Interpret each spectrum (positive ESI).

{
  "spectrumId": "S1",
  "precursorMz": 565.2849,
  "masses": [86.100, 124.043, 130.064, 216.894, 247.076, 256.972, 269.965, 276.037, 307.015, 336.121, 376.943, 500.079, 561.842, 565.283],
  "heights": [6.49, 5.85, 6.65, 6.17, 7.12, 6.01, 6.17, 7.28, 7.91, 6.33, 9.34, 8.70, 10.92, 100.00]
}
Ion formula probably C24H46NaO13+. Another ion of the same compound would help confirm this. RT = 4.2 min

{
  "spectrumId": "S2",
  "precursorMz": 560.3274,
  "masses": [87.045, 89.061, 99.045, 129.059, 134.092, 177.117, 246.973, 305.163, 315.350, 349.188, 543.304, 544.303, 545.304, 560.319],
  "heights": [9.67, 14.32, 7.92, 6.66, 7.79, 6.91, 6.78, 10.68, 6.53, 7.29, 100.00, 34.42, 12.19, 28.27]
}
Composition C24H50NO13+; not identified further. This scan alone may not settle the call. RT = 4.1 min

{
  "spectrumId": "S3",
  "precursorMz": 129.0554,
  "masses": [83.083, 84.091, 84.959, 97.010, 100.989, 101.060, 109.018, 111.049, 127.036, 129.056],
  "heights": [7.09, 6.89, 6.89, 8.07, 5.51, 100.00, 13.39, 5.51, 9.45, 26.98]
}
Composition C6H9O3+; not identified further. This scan alone may not settle the call. RT = 4.2 min.
Structure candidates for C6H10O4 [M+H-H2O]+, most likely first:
  Monomethyl glutaric acid, COC(=O)CCCC(=O)O 28%
  adipic acid, O=C(O)CCCCC(=O)O 8%
  2-Methylglutaric acid, CC(CCC(=O)O)C(=O)O 3%
  none of these 61%

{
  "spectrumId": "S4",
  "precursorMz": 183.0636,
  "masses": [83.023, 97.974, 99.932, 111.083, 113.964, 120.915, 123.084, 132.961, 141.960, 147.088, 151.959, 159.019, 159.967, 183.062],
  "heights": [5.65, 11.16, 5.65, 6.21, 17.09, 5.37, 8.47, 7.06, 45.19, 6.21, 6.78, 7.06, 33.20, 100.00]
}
Likely inorganic or metal-containing ion. This scan alone may not settle the call. RT = 4.2 min

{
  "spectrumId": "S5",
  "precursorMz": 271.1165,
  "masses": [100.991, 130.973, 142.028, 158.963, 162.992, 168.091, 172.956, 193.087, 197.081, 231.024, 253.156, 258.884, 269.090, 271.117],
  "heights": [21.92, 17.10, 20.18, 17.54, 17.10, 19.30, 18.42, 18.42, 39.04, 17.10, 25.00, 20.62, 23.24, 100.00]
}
Not annotated. RT = 4.2 min

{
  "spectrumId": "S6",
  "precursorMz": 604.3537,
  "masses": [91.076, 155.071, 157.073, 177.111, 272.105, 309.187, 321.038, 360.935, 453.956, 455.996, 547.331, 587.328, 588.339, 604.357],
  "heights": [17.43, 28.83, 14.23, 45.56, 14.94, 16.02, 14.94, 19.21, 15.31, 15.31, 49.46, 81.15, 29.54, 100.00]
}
Composition C26H54NO14+; not identified further. This scan alone may not settle the call. RT = 4.3 min

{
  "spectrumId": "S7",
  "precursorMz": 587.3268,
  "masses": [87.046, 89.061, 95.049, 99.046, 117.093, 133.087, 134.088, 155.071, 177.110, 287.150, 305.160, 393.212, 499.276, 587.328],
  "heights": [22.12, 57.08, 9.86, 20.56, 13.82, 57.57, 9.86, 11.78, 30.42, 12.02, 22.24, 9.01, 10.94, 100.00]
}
Ion formula probably C26H51O14+. Another ion of the same compound would help confirm this. RT = 4.2 min

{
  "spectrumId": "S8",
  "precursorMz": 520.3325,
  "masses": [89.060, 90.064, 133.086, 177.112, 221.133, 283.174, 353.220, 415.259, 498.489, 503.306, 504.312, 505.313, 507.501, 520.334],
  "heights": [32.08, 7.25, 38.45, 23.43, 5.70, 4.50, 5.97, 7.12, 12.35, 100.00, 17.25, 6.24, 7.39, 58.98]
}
Likely undecaethylene glycol, OCCOCCOCCOCCOCCOCCOCCOCCOCCOCCOCCO (C22H46O12, [M+NH4]+). Class: Organooxygen compounds. RT = 4.2 min.
Structure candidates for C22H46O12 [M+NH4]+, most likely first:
  undecaethylene glycol, OCCOCCOCCOCCOCCOCCOCCOCCOCCOCCOCCO 81%
  none of these 19%

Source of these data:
Source: Mus musculus
Mass spectrometer: maXis 4G
Study design: Plasma from portal vein and peripheral blood of germ-free and specific-pathogen-free mice was profiled to see how the gut microbiota shapes circulating metabolites such as bile acids. Each sample was run undiluted and at 10x dilution.
Extract: methanol
Material: peripheral blood plasma
Setting: germ-free
Dose: undiluted
Dataset: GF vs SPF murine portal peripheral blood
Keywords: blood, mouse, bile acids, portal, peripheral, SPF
